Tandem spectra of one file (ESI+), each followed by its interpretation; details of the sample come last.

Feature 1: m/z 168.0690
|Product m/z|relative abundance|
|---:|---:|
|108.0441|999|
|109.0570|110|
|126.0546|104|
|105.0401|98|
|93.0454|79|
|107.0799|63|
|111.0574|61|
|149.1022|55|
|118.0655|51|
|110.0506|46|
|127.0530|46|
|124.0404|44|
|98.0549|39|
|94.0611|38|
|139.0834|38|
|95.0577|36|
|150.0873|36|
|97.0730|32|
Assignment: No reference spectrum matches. No confident formula. Elutes at 4.3 min.

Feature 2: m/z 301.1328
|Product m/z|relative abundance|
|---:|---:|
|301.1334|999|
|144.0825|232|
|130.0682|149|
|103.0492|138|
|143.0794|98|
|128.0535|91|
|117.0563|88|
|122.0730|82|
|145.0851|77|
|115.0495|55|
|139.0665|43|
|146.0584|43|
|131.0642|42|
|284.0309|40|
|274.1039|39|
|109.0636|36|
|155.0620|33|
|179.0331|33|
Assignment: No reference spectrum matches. No confident formula. Low-mass fragments fit 103.0492 C3H7N2O2+. Elutes at 5.2 min.

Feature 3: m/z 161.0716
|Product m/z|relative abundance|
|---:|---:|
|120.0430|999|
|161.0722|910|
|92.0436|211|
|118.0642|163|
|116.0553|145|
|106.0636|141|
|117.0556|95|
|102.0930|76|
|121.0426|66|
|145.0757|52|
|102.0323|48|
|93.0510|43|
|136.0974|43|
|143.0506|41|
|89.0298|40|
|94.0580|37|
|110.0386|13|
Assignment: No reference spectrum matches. Formula candidates: C9H9N2O+ 0.68. The first would be C9H8N2O as [M+H]+. If C9H9N2O+: main product ions: 120.0430 C7H6NO+, 118.0642 C8H8N+, 106.0636 C7H8N+, 102.0323 C7H4N+. Neutral losses: HNCO to 118.0642. Elutes at 5.3 min.

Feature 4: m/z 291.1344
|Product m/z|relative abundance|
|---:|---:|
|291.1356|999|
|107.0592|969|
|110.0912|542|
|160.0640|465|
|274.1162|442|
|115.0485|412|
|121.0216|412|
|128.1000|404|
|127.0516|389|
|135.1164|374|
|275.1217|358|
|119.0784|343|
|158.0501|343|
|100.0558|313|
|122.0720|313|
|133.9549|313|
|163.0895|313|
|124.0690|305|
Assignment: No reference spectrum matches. No confident formula. Low-mass fragments fit 135.1164 C10H15+, 115.0485 C4H7N2O2+. Elutes at 3.9 min.

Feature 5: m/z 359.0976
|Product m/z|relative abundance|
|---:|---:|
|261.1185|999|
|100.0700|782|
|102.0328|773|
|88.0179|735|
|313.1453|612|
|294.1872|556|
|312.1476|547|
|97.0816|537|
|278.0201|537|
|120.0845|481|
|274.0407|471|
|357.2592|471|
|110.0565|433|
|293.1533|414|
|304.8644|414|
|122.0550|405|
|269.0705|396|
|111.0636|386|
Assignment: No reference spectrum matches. No confident formula. Neutral losses: H3PO4 to 261.1185. Low-mass fragments fit 102.0328 C7H4N+. Elutes at 4.0 min.

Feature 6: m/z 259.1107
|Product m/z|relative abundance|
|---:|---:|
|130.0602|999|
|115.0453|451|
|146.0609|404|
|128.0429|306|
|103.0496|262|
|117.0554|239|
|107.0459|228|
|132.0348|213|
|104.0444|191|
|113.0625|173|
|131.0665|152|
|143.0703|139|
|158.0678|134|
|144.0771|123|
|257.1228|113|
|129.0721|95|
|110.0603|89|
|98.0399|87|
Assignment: The ion at 130.0602 would be the monomer if this is a proton-bound dimer. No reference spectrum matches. No confident formula. Low-mass fragments fit 143.0703 C7H11O3+, 110.0603 C6H8NO+. Elutes at 5.2 min.

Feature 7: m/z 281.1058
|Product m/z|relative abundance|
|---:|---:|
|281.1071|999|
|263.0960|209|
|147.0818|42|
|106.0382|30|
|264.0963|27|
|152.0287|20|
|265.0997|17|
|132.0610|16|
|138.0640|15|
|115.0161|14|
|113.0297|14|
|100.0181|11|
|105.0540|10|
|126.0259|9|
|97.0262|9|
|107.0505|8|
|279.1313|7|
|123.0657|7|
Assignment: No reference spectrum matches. Formula candidates: C12H17N4O2S+ 0.13. Elutes at 5.5 min.

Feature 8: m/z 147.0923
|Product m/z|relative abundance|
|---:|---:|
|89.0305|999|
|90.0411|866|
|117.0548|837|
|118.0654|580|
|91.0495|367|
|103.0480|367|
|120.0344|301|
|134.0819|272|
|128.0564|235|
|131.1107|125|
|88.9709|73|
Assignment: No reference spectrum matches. No confident formula. Low-mass fragments fit 118.0654 C8H8N+. Elutes at 5.3 min.

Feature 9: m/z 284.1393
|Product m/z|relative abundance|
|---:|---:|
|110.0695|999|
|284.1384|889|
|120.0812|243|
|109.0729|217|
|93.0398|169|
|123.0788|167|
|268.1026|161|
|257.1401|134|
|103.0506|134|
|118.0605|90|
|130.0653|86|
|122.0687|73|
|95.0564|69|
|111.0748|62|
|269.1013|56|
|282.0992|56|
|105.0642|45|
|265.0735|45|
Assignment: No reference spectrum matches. No confident formula. Low-mass fragments fit 130.0653 C9H8N+, 120.0812 C8H10N+. Commonly read as 120.0812 (phenylalanine immonium), though other structures fit. Elutes at 4.6 min.

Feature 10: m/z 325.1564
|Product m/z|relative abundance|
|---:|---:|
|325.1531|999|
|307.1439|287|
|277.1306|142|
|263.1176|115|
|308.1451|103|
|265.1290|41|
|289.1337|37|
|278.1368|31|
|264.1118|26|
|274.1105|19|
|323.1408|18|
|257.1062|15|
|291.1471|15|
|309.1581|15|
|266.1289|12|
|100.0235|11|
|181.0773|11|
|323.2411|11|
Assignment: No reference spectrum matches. Formula candidates: C19H21N2O3+ 0.67. The first would be C19H20N2O3 as [M+H]+. If C19H21N2O3+: main product ions: 307.1439 C19H19N2O2+, 289.1337 C19H17N2O+, 277.1306 C18H17N2O+, 263.1176 C17H15N2O+, 257.1062 C18H13N2+. Neutral losses: H2O to 307.1439, 2 H2O to 289.1337. Elutes at 5.3 min.

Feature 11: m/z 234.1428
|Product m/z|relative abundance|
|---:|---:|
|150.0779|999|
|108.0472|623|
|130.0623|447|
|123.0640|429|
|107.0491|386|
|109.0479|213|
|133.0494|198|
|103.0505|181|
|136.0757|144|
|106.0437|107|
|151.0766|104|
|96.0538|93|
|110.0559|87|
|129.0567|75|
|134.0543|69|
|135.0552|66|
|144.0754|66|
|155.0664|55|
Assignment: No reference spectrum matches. No confident formula. Low-mass fragments fit 144.0754 C5H10N3O2+. Elutes at 4.2 min.

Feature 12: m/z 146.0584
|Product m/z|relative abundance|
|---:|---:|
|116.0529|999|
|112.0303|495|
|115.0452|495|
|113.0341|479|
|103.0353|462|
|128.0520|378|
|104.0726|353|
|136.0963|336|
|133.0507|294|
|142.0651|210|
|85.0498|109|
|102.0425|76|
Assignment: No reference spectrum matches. No confident formula. Elutes at 4.8 min.

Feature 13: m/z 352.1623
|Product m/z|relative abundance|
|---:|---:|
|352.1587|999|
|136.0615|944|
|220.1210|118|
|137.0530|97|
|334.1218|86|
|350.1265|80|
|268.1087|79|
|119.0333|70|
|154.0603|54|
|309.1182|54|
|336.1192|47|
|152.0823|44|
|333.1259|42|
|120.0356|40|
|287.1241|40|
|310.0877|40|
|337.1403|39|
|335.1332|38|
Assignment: Ion formula probably C15H22N5O5+. (p = 0.69). Elutes at 5.6 min.
Peak formulas, by exact mass: 352.1587: C15H22N5O5+ precursor; 335.1332: C15H19N4O5+ (loss of NH3); 309.1182: C13H17N4O5+ (loss of C2H5N); 220.1210: C12H16N2O2+•; 154.0603: C6H8N3O2+ (loss of C9H14N2O3); 136.0615: C5H6N5+; 119.0333: C4H7O4+

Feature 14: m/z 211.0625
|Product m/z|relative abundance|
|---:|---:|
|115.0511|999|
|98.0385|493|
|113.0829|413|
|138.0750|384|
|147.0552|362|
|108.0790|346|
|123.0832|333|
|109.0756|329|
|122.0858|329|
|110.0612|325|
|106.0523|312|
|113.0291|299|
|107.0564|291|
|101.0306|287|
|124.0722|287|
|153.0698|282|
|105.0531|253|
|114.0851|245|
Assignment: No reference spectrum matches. No confident formula. Low-mass fragments fit 109.0756 C6H9N2+, 105.0531 C4H9O3+. Elutes at 5.1 min.

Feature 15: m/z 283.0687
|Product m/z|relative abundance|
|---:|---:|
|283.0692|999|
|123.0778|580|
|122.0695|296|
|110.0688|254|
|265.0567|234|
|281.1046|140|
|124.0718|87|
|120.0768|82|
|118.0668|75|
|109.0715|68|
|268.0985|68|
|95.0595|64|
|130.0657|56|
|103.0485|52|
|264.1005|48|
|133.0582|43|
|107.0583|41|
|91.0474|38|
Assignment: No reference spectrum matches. Formula candidates: C13H12N2NaO4+ 0.13. Neutral losses: H2O to 265.0567. Low-mass fragments fit 130.0657 C9H8N+, 95.0595 C5H7N2+. Elutes at 4.7 min.

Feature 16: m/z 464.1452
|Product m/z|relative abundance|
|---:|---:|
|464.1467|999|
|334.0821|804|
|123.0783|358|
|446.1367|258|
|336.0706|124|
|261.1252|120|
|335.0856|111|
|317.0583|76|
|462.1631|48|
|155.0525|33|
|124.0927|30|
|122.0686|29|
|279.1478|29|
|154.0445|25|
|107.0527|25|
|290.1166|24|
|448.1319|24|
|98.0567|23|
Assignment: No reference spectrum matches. Formula candidates: C19H27N3NaO7S+ 0.19. Elutes at 5.6 min.

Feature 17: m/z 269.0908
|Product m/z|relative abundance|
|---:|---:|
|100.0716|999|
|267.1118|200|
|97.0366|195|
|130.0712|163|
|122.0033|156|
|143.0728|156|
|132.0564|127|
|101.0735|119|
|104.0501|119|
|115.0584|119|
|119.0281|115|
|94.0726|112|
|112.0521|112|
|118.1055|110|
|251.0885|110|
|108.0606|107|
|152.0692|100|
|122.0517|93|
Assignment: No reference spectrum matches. No confident formula. Low-mass fragments fit 104.0501 C7H6N+. Elutes at 3.9 min.

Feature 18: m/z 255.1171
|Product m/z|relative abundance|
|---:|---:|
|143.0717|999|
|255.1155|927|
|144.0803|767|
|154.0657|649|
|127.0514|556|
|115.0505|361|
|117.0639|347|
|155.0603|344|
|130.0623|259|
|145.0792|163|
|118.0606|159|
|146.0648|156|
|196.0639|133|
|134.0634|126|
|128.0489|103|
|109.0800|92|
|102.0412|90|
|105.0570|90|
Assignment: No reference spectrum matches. No confident formula. Elutes at 5.2 min.

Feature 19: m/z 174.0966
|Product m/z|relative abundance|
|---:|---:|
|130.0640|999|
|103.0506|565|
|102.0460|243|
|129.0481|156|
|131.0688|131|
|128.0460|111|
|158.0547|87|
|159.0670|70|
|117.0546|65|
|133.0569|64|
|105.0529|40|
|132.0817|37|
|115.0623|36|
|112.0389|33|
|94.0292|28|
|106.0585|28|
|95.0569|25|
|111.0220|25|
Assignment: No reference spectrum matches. No confident formula. Elutes at 4.4 min.

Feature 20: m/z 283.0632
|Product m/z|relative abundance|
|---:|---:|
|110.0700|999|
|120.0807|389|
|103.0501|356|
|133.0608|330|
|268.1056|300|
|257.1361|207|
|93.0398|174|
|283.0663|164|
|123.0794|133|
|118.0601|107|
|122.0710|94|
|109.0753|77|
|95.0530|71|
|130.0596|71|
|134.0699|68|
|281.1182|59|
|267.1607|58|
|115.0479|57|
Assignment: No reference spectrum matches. No confident formula. Elutes at 4.5 min.

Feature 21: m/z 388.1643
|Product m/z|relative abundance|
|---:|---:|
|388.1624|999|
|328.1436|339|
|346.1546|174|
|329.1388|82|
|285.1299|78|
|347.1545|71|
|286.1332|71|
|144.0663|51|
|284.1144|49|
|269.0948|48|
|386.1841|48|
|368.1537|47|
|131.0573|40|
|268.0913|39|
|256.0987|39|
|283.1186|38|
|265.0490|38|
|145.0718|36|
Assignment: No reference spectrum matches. No confident formula. Neutral losses: C2H4O2 to 328.1436. Elutes at 5.0 min.

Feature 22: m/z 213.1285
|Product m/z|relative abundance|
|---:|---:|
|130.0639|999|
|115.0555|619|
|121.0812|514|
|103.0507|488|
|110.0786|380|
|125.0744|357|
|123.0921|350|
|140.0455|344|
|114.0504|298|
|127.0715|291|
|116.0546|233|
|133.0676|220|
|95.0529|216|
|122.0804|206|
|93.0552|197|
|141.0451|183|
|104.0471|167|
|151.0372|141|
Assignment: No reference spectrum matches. No confident formula. Elutes at 4.3 min.

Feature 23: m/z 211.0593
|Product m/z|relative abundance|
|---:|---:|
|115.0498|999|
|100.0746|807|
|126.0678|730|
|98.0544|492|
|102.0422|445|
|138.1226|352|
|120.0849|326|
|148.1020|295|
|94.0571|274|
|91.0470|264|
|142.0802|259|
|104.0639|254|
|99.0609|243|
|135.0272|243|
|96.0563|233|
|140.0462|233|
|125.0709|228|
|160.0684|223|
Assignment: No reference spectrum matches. No confident formula. Elutes at 5.5 min.

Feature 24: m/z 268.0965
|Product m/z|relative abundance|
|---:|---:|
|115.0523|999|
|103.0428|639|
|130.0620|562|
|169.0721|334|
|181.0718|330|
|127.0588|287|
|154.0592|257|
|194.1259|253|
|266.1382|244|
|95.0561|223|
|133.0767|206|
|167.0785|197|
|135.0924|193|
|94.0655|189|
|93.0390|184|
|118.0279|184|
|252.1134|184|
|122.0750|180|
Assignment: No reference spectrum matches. No confident formula. Low-mass fragments fit 94.0655 C6H8N+. Elutes at 5.1 min.

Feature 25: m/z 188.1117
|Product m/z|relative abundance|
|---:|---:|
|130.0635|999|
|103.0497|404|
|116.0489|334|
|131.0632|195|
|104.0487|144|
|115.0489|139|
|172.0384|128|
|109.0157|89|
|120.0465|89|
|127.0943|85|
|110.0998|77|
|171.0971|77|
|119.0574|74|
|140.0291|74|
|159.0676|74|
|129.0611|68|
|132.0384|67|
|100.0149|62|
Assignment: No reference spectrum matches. No confident formula. Low-mass fragments fit 115.0489 C4H7N2O2+. Elutes at 5.6 min.

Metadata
Species: Streptomyces
MS platform: micrOTOF-Q II
Preparation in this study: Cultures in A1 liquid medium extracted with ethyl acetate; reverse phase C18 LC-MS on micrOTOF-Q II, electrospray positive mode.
Sample: extract: ethyl acetate; method: C18 reverse phase, ESI positive, micrOTOF-Q II; setting: deep sea; material: bacterial culture extract; insecticidal activity class: C; medium: A1 liquid medium
Data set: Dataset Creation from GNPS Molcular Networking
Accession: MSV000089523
